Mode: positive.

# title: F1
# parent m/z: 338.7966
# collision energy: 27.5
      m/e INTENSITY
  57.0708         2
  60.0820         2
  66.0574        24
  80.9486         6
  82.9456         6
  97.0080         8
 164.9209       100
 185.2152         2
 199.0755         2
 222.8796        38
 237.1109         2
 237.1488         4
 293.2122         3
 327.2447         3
Reads as inorganic or metal-containing ion. RT 79 s.

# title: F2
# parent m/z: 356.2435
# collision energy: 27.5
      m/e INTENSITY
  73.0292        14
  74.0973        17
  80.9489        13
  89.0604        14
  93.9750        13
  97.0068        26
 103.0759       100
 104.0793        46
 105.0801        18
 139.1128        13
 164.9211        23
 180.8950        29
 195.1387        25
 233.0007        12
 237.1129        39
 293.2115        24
Ion formula probably C19H34NO5+. This scan alone may not settle the call. The spectrum may be mixed. RT 78 s.

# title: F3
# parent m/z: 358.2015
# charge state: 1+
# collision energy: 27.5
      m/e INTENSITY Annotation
  57.0708        21   C4H9+
  80.9486        22
  83.0500        24  C5H7O+
  88.0101        12
  89.0604        21
  91.0549       100   C7H7+
  97.0089        27
 124.0676        12
 133.0862        14
 149.0238        56 C8H5O3+
 149.0964        24 C10H13O+
 155.1055        12
 160.1132        13 C11H14N+
 164.9209        58
 209.0811        22 C11H13O4+
 215.0833        24
 275.1419        19
 326.2167        25
 327.0779        20
Ion formula probably C21H28NO4+. This scan alone may not settle the call. RT 79 s.

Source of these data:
Mass spectrometer: Thermo Q Exactive Orbitrap
Study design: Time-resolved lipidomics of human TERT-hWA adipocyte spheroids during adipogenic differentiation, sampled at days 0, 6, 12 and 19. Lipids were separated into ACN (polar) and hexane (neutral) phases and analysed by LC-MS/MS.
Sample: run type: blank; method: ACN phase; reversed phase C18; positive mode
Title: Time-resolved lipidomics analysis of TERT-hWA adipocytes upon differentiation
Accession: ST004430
